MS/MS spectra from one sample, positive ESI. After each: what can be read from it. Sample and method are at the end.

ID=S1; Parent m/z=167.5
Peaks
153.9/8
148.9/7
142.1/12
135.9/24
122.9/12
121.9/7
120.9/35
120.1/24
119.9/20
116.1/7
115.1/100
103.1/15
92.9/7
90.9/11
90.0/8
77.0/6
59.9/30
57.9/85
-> Reads as inorganic or metal-containing ion. It comes off at 14.8 min.

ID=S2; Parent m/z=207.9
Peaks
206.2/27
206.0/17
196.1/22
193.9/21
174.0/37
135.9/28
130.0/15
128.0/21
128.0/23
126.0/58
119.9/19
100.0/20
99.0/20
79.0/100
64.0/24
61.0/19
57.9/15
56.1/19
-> Reads as inorganic or metal-containing ion. It comes off at 14.8 min.

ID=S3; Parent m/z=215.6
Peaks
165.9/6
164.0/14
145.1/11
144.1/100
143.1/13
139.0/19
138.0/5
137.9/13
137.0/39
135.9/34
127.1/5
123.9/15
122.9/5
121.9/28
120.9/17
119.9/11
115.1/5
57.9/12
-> Reads as inorganic or metal-containing ion. It comes off at 14.8 min.

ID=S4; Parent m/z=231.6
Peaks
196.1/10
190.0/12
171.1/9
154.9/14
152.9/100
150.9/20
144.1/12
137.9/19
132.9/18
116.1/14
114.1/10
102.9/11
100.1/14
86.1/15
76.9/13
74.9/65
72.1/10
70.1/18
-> Reads as inorganic or metal-containing ion. It comes off at 14.8 min.

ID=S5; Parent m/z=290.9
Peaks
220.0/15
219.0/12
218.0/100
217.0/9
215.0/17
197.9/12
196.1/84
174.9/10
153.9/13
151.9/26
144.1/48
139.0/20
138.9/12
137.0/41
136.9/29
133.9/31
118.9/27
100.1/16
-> Reads as inorganic or metal-containing ion. It comes off at 14.8 min.

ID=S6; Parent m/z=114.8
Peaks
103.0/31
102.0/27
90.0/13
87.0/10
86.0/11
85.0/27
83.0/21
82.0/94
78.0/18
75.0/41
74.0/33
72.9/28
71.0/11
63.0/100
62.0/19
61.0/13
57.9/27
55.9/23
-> Reads as inorganic or metal-containing ion. A better scan would help confirm this. It comes off at 14.8 min.

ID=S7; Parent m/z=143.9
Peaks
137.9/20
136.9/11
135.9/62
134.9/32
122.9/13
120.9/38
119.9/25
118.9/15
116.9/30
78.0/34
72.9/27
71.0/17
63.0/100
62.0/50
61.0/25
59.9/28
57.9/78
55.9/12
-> Reads as inorganic or metal-containing ion. It comes off at 14.8 min.

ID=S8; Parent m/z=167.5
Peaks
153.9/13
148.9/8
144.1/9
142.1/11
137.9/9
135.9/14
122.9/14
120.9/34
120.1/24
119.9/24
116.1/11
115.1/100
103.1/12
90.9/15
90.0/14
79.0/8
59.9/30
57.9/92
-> Reads as inorganic or metal-containing ion. It comes off at 14.8 min.

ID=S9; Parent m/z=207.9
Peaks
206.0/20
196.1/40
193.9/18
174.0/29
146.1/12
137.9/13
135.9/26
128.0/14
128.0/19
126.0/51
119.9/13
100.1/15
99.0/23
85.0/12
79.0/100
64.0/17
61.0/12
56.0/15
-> Reads as inorganic or metal-containing ion. It comes off at 14.8 min.

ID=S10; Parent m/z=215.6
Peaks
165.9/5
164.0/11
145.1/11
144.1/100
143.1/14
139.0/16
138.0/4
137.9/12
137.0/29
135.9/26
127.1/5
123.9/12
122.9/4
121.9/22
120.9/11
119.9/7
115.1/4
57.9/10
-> Reads as inorganic or metal-containing ion. It comes off at 14.8 min.

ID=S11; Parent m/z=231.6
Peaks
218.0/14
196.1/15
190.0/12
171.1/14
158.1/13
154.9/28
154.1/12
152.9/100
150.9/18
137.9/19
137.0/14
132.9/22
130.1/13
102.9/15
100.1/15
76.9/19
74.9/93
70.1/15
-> Reads as inorganic or metal-containing ion. It comes off at 14.9 min.

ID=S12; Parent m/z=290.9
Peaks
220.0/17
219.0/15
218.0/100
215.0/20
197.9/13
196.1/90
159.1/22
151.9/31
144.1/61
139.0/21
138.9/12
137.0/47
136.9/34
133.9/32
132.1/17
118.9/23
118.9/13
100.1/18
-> Reads as inorganic or metal-containing ion. A better scan would help confirm this. It comes off at 14.9 min.

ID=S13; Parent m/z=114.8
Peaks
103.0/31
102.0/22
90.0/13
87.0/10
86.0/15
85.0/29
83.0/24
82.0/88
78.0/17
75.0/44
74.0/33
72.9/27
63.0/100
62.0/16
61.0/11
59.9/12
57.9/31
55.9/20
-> Reads as inorganic or metal-containing ion. A better scan would help confirm this. It comes off at 14.9 min.

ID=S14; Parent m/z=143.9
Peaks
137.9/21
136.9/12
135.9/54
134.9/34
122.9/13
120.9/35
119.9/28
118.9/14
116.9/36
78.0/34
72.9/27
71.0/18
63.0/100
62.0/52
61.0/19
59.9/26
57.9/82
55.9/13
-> Reads as inorganic or metal-containing ion. It comes off at 14.9 min.

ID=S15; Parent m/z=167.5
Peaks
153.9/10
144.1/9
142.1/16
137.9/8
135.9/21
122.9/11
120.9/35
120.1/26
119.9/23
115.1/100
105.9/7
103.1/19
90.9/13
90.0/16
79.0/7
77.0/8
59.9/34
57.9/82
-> Reads as inorganic or metal-containing ion. It comes off at 14.9 min.

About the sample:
Source: Brachypodium distachyon
Mass spectrometer: TripleTOF 6600
Preparation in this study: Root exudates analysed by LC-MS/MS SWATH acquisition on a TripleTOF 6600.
Material: root exudate
Method: LC-MS/MS SWATH, TripleTOF 6600
Data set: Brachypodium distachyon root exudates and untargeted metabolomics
